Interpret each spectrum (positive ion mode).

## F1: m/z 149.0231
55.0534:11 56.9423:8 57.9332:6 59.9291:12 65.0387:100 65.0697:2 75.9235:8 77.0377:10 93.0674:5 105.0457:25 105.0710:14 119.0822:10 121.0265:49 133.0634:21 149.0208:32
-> Composition C8H5O3+; not identified further.

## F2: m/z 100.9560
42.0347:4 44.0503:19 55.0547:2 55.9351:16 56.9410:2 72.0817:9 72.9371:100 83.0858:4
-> Likely inorganic or metal-containing ion. Confidence 0.80.

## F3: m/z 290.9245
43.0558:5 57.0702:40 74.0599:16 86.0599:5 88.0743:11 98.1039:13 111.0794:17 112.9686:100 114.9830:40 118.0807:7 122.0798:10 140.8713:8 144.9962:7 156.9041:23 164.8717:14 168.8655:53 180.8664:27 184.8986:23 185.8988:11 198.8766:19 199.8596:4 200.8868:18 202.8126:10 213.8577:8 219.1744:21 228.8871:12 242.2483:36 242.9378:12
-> Likely inorganic or metal-containing ion. Confidence 0.65.

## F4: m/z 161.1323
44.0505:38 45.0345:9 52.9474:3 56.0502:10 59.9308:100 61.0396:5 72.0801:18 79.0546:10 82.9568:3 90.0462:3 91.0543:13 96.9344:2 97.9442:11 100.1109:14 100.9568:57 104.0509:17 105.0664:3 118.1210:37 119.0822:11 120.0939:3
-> Tentative composition C12H17+. This spectrum alone may not be enough to confirm it. Much of the strong signal is not assigned to this ion.

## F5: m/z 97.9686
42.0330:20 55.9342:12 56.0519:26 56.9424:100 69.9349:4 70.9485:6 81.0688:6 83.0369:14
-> Likely inorganic or metal-containing ion. Confidence 0.80.

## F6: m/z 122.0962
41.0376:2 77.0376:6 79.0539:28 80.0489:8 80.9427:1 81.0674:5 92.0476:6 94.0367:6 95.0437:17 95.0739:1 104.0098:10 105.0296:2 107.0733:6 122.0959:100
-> [M+H]+ of C8H11N; a weak lead is N,N-Dimethylaniline, CN(C)c1ccccc1 or something close to it. Class: Organonitrogen compounds. Confidence 0.60.
Assigned peaks: 41.0376: C3H5+ loss of C5H7N; 77.0376: C6H5+ loss of C2H7N; 79.0539: C6H7+ loss of C2H5N; 80.0489: C5H6N+ loss of C3H6; 107.0733: C7H9N+•; 122.0959: precursor
Candidates for C8H11N [M+H]+, with the chance of each: N,N-Dimethylaniline, CN(C)c1ccccc1, p=47%; 2,4,6-Trimethylpyridine, Cc1cc(C)nc(C)c1, p=3%; other, p=50%

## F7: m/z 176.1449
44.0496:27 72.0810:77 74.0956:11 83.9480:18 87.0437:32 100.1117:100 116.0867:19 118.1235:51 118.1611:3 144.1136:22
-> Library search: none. No formula scored well. By mass alone: 100.1117 C6H14N+, 72.0810 C4H10N+, 44.0496 C2H6N+.

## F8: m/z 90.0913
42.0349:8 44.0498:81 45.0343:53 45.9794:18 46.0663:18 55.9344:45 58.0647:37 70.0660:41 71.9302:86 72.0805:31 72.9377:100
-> Tentative composition C4H12NO+. This spectrum alone may not be enough to confirm it.

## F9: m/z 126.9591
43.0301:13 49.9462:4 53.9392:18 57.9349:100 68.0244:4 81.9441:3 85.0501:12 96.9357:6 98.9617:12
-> Likely inorganic or metal-containing ion. Confidence 0.80.

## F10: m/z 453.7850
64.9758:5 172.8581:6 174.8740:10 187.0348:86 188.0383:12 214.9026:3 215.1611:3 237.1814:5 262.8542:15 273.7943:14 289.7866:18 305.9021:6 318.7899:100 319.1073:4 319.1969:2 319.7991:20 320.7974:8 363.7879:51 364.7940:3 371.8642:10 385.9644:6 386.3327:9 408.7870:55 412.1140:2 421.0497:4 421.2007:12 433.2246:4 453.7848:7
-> Likely inorganic or metal-containing ion. Confidence 0.80.

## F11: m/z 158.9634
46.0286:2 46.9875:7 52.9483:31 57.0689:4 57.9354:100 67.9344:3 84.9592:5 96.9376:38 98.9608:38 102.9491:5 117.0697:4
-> Likely inorganic or metal-containing ion. Confidence 0.80.

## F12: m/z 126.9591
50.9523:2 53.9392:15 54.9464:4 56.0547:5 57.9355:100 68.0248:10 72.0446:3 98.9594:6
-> Likely inorganic or metal-containing ion. Confidence 0.80.

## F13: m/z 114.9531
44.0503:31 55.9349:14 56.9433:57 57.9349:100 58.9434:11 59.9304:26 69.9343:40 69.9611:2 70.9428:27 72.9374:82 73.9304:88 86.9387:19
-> Likely inorganic or metal-containing ion. Confidence 0.80.

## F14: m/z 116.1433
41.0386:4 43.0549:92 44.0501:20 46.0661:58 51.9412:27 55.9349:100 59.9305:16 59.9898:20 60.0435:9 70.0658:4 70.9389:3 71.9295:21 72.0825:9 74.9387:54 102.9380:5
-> Ion C7H18N+, likely [M+H]+ of C7H17N; structure open. Much of the strong signal is not assigned to this ion.

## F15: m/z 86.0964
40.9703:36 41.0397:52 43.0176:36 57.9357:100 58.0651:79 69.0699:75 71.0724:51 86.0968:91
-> Ion C5H12N+, likely [M+H]+ of C5H11N; structure open.

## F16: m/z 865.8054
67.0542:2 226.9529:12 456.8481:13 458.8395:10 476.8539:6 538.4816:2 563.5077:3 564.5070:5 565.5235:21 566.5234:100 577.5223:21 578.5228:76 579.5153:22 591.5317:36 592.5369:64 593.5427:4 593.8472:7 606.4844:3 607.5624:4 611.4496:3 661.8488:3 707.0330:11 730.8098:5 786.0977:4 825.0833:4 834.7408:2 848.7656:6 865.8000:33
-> Composition C54H106NO6+; not identified further. The selected precursor is its M+1 isotope peak.

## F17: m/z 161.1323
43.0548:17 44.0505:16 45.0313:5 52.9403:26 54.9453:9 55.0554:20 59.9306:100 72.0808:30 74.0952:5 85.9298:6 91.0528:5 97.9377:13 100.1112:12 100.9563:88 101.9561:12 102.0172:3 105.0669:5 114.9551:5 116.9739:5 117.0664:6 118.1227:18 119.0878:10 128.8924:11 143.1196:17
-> Tentative composition C12H17+. This spectrum alone may not be enough to confirm it. Much of the strong signal is not assigned to this ion.

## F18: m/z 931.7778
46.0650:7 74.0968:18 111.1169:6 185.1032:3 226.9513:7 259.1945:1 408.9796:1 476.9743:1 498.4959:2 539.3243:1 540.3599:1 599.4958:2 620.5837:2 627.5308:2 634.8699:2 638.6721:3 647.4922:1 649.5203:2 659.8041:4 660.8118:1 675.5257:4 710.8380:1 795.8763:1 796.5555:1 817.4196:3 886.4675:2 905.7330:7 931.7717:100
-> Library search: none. No formula scored well. By mass alone: 111.1169 C8H15+, 74.0968 C4H12N+, 46.0650 C2H8N+.

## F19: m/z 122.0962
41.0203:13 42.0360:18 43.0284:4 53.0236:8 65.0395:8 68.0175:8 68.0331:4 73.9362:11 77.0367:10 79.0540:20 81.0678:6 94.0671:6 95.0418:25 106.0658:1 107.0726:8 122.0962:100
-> Ion C8H12N+, likely [M+H]+ of C8H11N; structure open.

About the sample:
Sample origin: Homo sapiens
Instrument: 6545 Q-TOF LC/MS
Study: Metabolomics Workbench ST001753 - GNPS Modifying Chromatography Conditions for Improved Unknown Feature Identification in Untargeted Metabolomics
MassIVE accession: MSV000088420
